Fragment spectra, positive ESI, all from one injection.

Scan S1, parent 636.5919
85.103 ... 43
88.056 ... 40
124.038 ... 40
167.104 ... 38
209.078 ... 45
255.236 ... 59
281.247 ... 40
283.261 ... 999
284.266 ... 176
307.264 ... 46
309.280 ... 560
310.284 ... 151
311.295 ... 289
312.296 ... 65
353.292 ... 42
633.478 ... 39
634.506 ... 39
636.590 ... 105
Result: Tentative composition C40H78NO4+. This scan alone may not settle the call. RT 9.8 min.

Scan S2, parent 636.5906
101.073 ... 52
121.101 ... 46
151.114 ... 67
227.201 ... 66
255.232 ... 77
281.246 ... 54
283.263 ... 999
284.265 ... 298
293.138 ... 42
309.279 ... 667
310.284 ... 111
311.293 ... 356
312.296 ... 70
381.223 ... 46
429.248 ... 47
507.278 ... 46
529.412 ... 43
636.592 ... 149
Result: C40H78NO4+; most likely C40H78NO4 as [M]+. No structure assigned. Likely class: Fatty Acyls. RT 9.8 min.
Possible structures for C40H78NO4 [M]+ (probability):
CCCCCCCCC=CCCCCCCCC(=O)OCC[N+](C)(C)CCOC(=O)CCCCCCCCCCCCCCC (in silico) (21%)
none of these (79%)
Peak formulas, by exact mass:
636.592 C40H78NO4+ (precursor)
311.293 C20H39O2+
309.279 C20H37O2+
283.263 C18H35O2+
255.232 C16H31O2+
227.201 C14H27O2+
121.101 C9H13+

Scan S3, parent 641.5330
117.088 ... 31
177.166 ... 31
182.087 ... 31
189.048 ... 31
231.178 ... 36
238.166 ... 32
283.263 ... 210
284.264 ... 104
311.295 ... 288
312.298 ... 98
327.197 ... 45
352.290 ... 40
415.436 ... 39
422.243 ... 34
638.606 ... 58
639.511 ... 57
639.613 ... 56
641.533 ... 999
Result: Tentative composition C38H73O7+. This scan alone may not settle the call. RT 9.8 min.

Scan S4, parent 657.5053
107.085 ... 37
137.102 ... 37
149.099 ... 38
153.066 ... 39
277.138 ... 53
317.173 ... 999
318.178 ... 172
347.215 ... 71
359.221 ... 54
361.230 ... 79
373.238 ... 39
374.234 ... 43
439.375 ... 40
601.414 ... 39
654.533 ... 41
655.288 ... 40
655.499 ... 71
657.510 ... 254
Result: Tentative composition C36H74KO7+. Another ion of the same compound would help confirm this. RT 9.9 min.
Peak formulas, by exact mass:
657.510 C36H74KO7+ (precursor)
361.230 C24H34K+
347.215 C23H32K+

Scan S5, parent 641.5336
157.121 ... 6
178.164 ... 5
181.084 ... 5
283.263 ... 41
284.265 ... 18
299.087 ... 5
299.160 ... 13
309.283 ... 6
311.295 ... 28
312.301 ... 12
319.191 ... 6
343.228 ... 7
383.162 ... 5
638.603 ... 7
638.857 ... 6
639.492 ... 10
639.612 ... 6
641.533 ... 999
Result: Tentative composition C38H73O7+. RT 9.9 min.

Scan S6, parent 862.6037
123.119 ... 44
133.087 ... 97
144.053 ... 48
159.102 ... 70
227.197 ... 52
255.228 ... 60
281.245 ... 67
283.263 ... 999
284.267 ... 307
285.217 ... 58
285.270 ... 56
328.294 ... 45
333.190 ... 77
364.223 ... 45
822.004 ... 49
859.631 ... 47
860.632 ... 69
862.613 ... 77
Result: Low-mass fragments fit 159.102 C8H15O3+. Formula: undetermined. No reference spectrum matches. RT 9.9 min.

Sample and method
Organism or sample type: Homo sapiens
MS platform: maXis
Preparation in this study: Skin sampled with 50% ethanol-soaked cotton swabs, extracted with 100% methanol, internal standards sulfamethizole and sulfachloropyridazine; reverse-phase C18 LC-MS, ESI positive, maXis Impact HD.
This injection: clinical group: transplant recipients, chronic illness; side: Right; time: lab visit; treatment: immunosuppressant therapy after organ transplant; extract: methanol 100%; material: face skin swab; method: reverse phase C18, ESI positive, maXis Impact HD
Dataset: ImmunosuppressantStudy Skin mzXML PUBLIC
